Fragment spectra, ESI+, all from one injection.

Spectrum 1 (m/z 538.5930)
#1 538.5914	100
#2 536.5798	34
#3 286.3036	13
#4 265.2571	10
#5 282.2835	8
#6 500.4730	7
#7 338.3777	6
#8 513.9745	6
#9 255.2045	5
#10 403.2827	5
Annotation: Ion formula probably C36H76NO+. RT 13.5 min.

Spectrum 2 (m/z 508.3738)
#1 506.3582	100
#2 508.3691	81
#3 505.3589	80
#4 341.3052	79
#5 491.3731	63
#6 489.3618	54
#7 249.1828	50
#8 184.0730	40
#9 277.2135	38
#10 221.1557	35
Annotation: No confident formula. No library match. RT 8.9 min.

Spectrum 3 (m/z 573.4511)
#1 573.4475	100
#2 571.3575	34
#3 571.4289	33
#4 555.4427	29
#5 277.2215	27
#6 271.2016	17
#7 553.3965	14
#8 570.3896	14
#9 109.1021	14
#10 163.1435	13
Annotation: Ion formula probably C36H61O5+. RT 8.5 min.

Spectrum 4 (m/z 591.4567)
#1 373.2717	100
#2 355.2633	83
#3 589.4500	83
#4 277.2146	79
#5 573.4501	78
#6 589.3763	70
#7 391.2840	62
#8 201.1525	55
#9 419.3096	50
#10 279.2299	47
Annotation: Ion formula probably C36H63O6+. This scan alone may not settle the call. RT 9.0 min.
Peak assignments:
  277.2146 = C18H29O2+
  279.2299 = C18H31O2+
  373.2717 = C24H37O3+
  391.2840 = C24H39O4+
  573.4501 = C36H61O5+ (loss of H2O)

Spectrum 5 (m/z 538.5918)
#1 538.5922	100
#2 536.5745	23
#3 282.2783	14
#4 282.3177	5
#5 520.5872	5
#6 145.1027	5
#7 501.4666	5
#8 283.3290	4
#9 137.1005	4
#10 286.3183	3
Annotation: Formula candidates: C36H76NO+, score 0.22. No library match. RT 12.3 min.

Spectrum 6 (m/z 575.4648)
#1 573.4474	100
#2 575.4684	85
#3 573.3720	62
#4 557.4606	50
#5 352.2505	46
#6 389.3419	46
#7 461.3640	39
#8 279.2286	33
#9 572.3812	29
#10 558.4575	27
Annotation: No confident formula. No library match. RT 10.0 min.

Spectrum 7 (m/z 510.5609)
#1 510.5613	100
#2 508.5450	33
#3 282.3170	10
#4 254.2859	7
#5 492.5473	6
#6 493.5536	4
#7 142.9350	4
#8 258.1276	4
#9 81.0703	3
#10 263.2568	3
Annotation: Ion formula probably C34H72NO+. RT 12.5 min.

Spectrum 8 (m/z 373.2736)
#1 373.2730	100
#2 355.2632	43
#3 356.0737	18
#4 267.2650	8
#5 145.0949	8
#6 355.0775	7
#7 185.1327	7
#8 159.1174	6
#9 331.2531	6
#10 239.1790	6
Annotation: Ion formula probably C24H37O3+. RT 10.6 min.
Peak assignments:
  159.1174 = C12H15+
  185.1327 = C14H17+ (loss of C10H20O3)
  239.1790 = C18H23+ (loss of C6H14O3)
  355.2632 = C24H35O2+ (loss of H2O)
  373.2730 = C24H37O3+ precursor

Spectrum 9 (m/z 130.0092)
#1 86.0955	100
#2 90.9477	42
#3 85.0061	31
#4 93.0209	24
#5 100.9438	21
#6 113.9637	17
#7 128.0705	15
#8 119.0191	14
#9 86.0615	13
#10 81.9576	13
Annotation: No confident formula. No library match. RT 15.0 min.

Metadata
Source: Mus musculus
Mass spectrometer: maXis
Preparation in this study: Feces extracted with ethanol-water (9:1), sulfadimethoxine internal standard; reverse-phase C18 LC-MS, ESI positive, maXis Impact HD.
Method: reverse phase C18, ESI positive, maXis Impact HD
Health: NASH, obesity, CD8KO
Strain: C57Bl/6
Time: 6 months
Extract: ethanol-water (9:1)
Antibiotics: none
Material: feces
Genotype: Cd8a knockout
Treatment: high-fat diet
Study: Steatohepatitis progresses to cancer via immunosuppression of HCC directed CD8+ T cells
